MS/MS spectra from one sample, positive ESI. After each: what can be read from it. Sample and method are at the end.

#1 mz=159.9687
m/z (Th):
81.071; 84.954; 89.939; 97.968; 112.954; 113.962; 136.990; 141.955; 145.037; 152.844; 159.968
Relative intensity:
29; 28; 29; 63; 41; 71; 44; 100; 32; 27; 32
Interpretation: Tentative composition C4H2NO4S+. This scan alone may not settle the call. RT = 64 s

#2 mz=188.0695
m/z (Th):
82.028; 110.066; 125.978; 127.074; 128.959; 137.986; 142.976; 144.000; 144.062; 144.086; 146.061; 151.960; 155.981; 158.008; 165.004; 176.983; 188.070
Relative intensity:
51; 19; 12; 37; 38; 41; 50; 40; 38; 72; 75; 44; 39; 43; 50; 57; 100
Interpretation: Composition C11H10NO2+; not identified further. This scan alone may not settle the call. Much of the strong signal is not assigned to this ion. RT = 65 s

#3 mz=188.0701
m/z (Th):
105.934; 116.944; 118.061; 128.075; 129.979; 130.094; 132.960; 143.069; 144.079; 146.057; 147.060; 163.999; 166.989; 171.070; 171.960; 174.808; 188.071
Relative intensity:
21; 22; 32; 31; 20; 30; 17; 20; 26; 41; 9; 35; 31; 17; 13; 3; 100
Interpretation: Tentative composition C11H10NO2+. Much of the strong signal is not assigned to this ion. RT = 66 s

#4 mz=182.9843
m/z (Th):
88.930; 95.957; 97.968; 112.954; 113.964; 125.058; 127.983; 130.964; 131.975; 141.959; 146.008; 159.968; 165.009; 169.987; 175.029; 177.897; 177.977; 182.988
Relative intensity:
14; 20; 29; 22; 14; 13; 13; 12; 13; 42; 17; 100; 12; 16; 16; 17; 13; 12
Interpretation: Reads as inorganic or metal-containing ion. This scan alone may not settle the call. (p = 0.78). RT = 68 s

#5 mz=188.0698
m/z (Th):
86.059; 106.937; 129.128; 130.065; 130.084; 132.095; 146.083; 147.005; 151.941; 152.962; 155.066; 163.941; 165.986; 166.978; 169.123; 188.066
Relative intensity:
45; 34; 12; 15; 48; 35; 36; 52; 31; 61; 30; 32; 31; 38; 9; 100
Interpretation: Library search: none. No formula scored well. Fragments with one fitting formula: 130.065 C9H8N+. RT = 68 s

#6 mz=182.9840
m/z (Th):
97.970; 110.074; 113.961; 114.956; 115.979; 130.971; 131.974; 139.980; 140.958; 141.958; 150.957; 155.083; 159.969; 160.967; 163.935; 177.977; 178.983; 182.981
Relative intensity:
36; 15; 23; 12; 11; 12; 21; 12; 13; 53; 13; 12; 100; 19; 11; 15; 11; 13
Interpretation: Reads as inorganic or metal-containing ion. (p = 0.80). RT = 70 s

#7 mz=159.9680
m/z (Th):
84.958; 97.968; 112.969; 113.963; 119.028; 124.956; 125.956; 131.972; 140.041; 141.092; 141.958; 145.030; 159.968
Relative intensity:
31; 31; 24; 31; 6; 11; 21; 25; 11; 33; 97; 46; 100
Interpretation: Reads as inorganic or metal-containing ion. This scan alone may not settle the call. (p = 0.66). RT = 70 s

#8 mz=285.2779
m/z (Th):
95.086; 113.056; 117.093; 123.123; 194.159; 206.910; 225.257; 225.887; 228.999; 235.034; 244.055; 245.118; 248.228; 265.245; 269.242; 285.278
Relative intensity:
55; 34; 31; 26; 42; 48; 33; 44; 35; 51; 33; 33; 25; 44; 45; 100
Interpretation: Tentative composition C18H37O2+. This scan alone may not settle the call. Much of the strong signal is not assigned to this ion. RT = 73 s

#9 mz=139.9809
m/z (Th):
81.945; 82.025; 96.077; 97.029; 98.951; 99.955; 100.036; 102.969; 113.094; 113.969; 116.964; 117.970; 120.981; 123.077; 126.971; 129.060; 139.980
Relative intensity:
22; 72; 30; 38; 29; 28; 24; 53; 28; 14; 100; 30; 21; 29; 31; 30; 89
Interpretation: Reads as inorganic or metal-containing ion. This scan alone may not settle the call. (p = 0.65). RT = 75 s

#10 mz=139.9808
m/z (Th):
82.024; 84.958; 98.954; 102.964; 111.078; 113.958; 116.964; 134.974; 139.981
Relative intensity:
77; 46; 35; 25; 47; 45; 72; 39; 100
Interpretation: Reads as inorganic or metal-containing ion. This scan alone may not settle the call. (p = 0.68). RT = 78 s

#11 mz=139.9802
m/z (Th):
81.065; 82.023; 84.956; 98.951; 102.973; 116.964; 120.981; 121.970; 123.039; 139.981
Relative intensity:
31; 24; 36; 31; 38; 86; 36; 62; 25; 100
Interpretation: Reads as inorganic or metal-containing ion. This scan alone may not settle the call. (p = 0.66). RT = 82 s

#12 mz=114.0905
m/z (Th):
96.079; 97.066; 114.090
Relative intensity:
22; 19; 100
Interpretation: Ion C6H12NO+, likely [M+H]+ of C6H11NO; structure open. This scan alone may not settle the call. (p = 0.82). RT = 82 s.
Peaks:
- 114.090 C6H12NO+ precursor
- 97.066 C6H9O+
- 96.079 C6H10N+

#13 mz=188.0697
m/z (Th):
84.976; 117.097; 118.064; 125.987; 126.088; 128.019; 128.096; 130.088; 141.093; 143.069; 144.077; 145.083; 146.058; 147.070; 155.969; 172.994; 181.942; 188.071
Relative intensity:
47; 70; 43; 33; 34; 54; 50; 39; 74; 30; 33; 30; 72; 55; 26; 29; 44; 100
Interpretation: Composition C11H10NO2+; not identified further. This scan alone may not settle the call. Much of the strong signal is not assigned to this ion. RT = 85 s

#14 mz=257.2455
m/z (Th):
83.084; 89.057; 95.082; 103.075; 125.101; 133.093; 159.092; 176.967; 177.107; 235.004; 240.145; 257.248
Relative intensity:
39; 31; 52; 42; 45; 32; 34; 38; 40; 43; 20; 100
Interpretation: Tentative composition C16H33O2+. This scan alone may not settle the call. Much of the strong signal is not assigned to this ion. RT = 86 s

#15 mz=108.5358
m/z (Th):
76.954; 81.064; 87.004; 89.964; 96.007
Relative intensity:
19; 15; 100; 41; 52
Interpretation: Reads as inorganic or metal-containing ion. This scan alone may not settle the call. (p = 0.73). RT = 87 s

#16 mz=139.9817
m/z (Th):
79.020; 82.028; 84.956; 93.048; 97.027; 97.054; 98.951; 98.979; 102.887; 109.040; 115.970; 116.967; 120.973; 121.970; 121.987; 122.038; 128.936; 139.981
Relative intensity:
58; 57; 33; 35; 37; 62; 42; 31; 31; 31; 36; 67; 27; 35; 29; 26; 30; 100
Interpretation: Reads as inorganic or metal-containing ion. This scan alone may not settle the call. (p = 0.78). RT = 88 s

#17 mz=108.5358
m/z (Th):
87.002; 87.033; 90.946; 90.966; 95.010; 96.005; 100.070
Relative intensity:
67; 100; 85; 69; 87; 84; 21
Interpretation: Reads as inorganic or metal-containing ion. This scan alone may not settle the call. (p = 0.77). RT = 93 s

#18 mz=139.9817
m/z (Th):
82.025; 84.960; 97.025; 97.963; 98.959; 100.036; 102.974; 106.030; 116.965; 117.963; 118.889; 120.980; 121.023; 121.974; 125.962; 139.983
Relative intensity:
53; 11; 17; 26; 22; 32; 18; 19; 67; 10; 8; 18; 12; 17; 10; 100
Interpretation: Reads as inorganic or metal-containing ion. This scan alone may not settle the call. (p = 0.76). RT = 93 s

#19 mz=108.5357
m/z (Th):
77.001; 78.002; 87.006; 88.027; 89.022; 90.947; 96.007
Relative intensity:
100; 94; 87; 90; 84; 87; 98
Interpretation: Reads as inorganic or metal-containing ion. This scan alone may not settle the call. (p = 0.68). RT = 95 s

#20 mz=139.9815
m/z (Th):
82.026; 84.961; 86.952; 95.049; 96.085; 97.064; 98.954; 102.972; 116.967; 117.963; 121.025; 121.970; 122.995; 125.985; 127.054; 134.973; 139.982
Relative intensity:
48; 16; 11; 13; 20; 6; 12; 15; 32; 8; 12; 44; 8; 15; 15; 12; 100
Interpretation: Reads as inorganic or metal-containing ion. This scan alone may not settle the call. (p = 0.78). RT = 97 s

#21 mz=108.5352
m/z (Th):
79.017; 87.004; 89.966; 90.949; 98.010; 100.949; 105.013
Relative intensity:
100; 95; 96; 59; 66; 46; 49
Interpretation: Reads as inorganic or metal-containing ion. This scan alone may not settle the call. (p = 0.52). RT = 98 s

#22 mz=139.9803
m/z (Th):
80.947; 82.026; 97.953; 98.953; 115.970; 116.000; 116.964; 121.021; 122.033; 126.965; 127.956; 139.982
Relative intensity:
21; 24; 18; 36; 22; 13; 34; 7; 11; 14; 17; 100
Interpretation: Reads as inorganic or metal-containing ion. This scan alone may not settle the call. (p = 0.59). RT = 99 s

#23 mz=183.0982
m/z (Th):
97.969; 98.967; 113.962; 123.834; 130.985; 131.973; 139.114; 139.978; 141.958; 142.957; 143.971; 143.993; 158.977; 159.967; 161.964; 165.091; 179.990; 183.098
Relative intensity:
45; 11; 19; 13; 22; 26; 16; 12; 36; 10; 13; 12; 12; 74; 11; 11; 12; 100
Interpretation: Reads as inorganic or metal-containing ion. This scan alone may not settle the call. (p = 0.78). RT = 100 s

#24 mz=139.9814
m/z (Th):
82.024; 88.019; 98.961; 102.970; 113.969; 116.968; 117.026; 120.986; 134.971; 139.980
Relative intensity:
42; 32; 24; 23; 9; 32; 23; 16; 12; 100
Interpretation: Reads as inorganic or metal-containing ion. This scan alone may not settle the call. (p = 0.73). RT = 101 s

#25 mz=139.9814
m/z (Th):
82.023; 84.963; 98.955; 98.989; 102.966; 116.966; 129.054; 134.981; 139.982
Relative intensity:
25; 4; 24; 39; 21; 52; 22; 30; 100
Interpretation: Reads as inorganic or metal-containing ion. This scan alone may not settle the call. (p = 0.76). RT = 102 s

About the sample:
Organism: Homo sapiens
MS platform: maXis
Study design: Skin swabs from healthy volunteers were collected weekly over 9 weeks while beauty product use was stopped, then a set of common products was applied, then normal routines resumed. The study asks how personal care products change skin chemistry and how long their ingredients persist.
Method: C18 positive ESI, maXis Q-TOF
Material: skin swab, Foot
Time: week 0
Clinical group: healthy
Treatment: personal products before study
Study: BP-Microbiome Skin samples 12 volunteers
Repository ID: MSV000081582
